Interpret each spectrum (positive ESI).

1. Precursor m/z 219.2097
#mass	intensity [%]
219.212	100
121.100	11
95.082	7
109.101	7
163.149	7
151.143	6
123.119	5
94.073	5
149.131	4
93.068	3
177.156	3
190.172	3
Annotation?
Ion formula C16H27+; adduct and structure open. tR 7.3 min.

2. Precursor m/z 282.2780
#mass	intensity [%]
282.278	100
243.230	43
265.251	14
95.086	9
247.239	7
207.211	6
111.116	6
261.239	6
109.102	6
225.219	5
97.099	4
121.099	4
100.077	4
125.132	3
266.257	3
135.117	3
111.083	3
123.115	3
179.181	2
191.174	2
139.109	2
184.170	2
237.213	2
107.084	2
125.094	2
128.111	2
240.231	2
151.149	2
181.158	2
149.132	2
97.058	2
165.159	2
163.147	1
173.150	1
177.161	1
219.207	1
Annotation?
Ion formula C18H36NO+; adduct and structure open. Confidence 1.00. tR 7.3 min.
Peak formulas, by exact mass: 95.086 = C7H11+ loss of C11H25NO | 107.084 = C8H11+ loss of C10H25NO | 109.102 = C8H13+ loss of C10H23NO | 111.116 = C8H15+ loss of C10H21NO | 121.099 = C9H13+ loss of C9H23NO | 123.115 = C9H15+ loss of C9H21NO | 125.132 = C9H17+ loss of C9H19NO | 135.117 = C10H15+ loss of C8H21NO | 207.211 = C15H27+ loss of C3H9NO | 225.219 = C15H29O+ loss of C3H7N | 240.231 = C15H30NO+ loss of C3H6 | 247.239 = C18H31+ loss of H2O + NH3 | 265.251 = C18H33O+ loss of NH3 | 282.278 = precursor

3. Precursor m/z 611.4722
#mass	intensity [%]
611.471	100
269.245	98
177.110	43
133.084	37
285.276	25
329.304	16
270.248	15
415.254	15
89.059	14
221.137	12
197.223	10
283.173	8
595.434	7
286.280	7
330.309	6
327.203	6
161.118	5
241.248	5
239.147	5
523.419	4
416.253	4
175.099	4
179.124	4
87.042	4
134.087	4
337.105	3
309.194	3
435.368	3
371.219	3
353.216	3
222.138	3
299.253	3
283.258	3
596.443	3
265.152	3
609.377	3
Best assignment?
Ion C32H67O10+, likely [M+H]+ of C32H66O10; structure open. Confidence 0.82. tR 7.3 min.
Possible structures for C32H66O10 [M+H]+ (probability): 38% CCCCCCCCCCCCCCOCCOCCOCCOCCOCCOCCOCCOCCOCCO | 8% CC(C)(C)OCCCCCCCCCCCCOCCOCCOCCOCCOCCOCCOCCOCCO | 5% CCCCCCCCCCCCOCCCCOCCOCCOCCOCCOCCOCCOCCOCCO | 4% CCCCCCCCCCCCOCC(CC)OCCOCCOCCOCCOCCOCCOCCOCCO | 4% CCCCCCCCCCCCOCCC(C)OCCOCCOCCOCCOCCOCCOCCOCCO | 41% none of these
Peak formulas, by exact mass: 89.059 = C4H9O2+ | 133.084 = C6H13O3+ | 221.137 = C10H21O5+ | 239.147 = C10H23O6+ | 269.245 = C17H33O2+ | 283.173 = C12H27O7+ | 285.276 = C18H37O2+ | 329.304 = C20H41O3+ | 415.254 = C18H39O10+ loss of C14H28 | 523.419 = C28H59O8+ loss of C4H8O2 | 595.434 = C31H63O10+ loss of CH4 | 611.471 = precursor

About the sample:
Organism: Homo sapiens
MS platform: maXis
Preparation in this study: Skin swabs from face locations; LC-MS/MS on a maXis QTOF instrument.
This injection: treatment: Colgate facial cleanser; time: day 1, 0 hours after first use; material: facial skin swab
Study: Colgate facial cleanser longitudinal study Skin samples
